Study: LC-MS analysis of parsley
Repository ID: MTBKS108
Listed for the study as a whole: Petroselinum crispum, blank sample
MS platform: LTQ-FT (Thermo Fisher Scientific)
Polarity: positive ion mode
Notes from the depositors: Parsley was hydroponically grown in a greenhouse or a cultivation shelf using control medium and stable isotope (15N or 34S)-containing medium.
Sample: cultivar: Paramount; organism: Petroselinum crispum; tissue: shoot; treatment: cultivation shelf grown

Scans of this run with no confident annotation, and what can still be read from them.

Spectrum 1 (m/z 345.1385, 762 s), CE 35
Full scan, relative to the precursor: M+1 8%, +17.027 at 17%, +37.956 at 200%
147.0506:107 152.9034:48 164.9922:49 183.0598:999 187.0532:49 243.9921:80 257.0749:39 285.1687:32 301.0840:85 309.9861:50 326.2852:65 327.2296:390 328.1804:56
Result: Best ion formula, uncertain: C12H25O11+. A better scan would help confirm this. Much of the strong signal is not assigned to this ion.

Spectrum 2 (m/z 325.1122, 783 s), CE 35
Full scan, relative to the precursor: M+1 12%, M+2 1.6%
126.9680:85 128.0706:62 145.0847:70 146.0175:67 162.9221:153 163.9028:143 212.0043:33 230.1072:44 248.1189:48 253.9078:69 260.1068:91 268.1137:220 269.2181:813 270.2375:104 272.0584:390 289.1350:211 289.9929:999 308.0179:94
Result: Neutral losses: HCl to 289.1350. Low-mass fragments fit 128.0706 C6H10NO2+.

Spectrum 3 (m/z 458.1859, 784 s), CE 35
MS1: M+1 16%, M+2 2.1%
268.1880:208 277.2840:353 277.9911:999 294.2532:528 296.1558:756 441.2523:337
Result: Tentative formulas, best first: C20H33N3O5PS+, score 0.28.

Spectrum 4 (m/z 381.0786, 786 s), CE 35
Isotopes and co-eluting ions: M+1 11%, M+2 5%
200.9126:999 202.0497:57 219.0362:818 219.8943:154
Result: Likely inorganic or metal-containing ion. A better scan would help confirm this. Confidence 0.78.

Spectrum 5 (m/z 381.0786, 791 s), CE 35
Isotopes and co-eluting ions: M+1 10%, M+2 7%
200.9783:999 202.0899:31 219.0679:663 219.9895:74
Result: Likely inorganic or metal-containing ion. A better scan would help confirm this. Confidence 0.78.

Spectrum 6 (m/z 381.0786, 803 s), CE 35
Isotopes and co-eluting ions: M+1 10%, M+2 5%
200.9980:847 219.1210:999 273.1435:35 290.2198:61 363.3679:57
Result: Tentative formulas, best first: C13H23N2O5P2S+, score 0.23.

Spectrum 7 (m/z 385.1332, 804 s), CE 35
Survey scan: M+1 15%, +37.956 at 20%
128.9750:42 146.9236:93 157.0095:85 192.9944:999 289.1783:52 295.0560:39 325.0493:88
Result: Tentative formulas, best first: C13H22N4NaO8+, score 0.08.

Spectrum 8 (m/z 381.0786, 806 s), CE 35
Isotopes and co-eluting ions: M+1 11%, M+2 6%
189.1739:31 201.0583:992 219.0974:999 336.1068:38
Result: Tentative formulas, best first: C13H21N2O7S2+, score 0.67. The first would be C13H20N2O7S2 as [M+H]+.

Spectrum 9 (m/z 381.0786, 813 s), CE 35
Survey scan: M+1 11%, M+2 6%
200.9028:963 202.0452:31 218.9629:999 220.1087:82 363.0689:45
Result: Likely inorganic or metal-containing ion. Confidence 0.65.

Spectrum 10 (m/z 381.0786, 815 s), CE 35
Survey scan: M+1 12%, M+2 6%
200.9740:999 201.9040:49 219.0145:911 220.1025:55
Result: Tentative formulas, best first: C13H23N2O5P2S+, score 0.39.

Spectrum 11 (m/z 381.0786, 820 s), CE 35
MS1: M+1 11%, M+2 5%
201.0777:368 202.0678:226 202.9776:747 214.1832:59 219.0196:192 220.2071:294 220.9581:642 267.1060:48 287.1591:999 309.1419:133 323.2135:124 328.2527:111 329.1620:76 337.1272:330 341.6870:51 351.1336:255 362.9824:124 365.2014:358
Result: Tentative formulas, best first: C13H23N2O5P2S+, score 0.33.

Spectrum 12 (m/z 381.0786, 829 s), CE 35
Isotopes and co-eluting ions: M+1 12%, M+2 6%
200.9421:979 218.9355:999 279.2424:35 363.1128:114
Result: Likely inorganic or metal-containing ion. Confidence 0.65.

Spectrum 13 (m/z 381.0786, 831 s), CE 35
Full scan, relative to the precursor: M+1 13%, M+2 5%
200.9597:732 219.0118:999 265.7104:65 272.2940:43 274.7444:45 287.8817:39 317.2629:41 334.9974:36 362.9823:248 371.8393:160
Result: Tentative formulas, best first: C13H21N2O7S2+, score 0.08.

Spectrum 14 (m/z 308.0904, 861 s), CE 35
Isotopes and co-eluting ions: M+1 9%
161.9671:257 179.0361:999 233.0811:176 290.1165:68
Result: Tentative formulas, best first: C18H14NO4+, score 0.09.

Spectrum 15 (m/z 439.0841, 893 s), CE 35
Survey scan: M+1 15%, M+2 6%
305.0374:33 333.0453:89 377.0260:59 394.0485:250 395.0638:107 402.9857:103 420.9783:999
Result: Likely inorganic or metal-containing ion. A better scan would help confirm this. Confidence 0.78.

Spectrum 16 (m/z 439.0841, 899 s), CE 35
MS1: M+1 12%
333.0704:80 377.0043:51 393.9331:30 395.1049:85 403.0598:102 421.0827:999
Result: Likely inorganic or metal-containing ion. A better scan would help confirm this. Confidence 0.78.

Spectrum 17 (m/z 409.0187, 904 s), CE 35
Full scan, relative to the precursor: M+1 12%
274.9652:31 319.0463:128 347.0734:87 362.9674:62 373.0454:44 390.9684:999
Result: Likely inorganic or metal-containing ion. Confidence 0.80.

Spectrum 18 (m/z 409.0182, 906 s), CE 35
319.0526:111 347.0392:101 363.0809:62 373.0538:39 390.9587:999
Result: Likely inorganic or metal-containing ion. A better scan would help confirm this. Confidence 0.78. The spectrum may be mixed.

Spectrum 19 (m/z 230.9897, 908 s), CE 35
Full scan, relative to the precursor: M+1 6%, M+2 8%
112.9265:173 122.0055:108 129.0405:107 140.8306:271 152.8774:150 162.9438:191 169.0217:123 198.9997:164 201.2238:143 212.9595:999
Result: Likely inorganic or metal-containing ion. Confidence 0.65.

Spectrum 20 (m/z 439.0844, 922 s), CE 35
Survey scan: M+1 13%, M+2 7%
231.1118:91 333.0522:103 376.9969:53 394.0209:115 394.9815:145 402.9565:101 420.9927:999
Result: Likely inorganic or metal-containing ion. A better scan would help confirm this. Confidence 0.78.

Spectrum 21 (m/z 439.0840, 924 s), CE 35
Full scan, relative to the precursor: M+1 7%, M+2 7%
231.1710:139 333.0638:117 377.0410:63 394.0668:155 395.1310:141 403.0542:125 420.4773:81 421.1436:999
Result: Likely inorganic or metal-containing ion. A better scan would help confirm this. Confidence 0.78.

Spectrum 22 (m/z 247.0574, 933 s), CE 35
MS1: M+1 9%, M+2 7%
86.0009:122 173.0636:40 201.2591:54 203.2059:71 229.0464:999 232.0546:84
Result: Tentative formulas, best first: C6H16O8P+, score 0.62. The first would be C6H15O8P as [M+H]+. Neutral losses: H2O to 229.0464.

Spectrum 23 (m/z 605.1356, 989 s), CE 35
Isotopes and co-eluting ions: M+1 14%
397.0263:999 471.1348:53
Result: Tentative formulas, best first: C24H29O18+, score 0.59. The first would be C24H28O18 as [M+H]+.

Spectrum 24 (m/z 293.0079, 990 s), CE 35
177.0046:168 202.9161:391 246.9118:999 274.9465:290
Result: Likely inorganic or metal-containing ion. Confidence 0.65.

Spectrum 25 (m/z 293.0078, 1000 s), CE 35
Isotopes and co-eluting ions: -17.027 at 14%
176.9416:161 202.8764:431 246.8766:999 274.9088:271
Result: Likely inorganic or metal-containing ion. Confidence 0.80.
